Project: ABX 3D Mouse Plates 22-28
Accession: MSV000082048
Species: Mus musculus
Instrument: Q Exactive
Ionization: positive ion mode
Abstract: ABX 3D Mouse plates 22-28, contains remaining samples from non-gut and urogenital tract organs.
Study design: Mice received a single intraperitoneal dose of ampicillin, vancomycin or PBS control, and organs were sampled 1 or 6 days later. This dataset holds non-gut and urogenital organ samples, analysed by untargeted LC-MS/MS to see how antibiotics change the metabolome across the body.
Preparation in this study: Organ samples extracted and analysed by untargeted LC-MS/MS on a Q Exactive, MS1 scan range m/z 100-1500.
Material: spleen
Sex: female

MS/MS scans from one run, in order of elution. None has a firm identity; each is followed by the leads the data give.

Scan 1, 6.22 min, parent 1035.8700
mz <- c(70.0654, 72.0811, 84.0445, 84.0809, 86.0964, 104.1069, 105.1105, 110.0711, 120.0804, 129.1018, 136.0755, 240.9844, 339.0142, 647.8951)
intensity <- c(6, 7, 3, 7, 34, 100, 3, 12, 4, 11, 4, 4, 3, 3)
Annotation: Small ions: 129.1018 C6H13N2O+, 110.0711 C5H8N3+, 104.1069 C5H14NO+, 86.0964 C5H12N+, 84.0809 C5H10N+, 72.0811 C4H10N+, 70.0654 C4H8N+. Commonly read as 104.1069 (choline), 86.0964 (leucine or isoleucine immonium), though other structures fit. No formula scored well. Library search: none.

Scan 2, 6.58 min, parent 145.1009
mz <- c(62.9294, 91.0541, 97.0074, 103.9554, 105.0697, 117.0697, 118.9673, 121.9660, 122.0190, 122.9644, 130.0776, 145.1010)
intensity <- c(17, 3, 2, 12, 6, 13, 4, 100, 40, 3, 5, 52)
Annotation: Ion formula probably C11H13+. May be an in-source fragment. Much of the strong signal is not assigned to this ion.

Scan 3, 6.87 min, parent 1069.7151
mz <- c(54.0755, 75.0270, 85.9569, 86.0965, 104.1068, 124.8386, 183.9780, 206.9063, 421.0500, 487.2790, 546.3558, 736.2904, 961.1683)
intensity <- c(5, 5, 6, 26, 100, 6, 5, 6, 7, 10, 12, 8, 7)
assignment <- c(NA, NA, NA, "C5H12N+", "C5H14NO+", NA, NA, NA, NA, NA, NA, NA, NA)
Annotation: Probably PC O-18:0, C26H54NO7P, as [2M+Na]+. Another ion of the same compound would help confirm this.

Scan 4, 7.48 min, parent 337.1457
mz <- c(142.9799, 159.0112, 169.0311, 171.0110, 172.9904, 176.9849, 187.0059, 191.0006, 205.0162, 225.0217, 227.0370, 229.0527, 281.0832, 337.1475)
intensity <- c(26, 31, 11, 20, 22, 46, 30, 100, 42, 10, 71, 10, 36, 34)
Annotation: Losses from the precursor: C4H8 to 281.0832. No formula scored well. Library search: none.

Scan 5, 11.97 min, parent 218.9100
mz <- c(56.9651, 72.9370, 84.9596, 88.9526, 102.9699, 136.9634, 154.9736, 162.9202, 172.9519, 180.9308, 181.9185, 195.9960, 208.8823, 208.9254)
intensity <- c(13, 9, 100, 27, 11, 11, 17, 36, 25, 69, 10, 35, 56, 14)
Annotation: Reads as inorganic or metal-containing ion.

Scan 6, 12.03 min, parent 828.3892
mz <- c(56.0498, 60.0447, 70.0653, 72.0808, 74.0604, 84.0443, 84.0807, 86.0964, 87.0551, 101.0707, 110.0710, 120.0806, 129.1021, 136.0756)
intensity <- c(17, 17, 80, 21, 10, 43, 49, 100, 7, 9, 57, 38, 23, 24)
assignment <- c("C3H6N+", "C2H6NO+", "C4H8N+", "C4H10N+", "C3H8NO+", "C4H6NO+", "C5H10N+", "C5H12N+", "C3H7N2O+", "C4H9N2O+", "C5H8N3+", "C8H10N+", "C6H13N2O+", "C8H10NO+")
Annotation: Ion formula probably C43H54N7O10+.
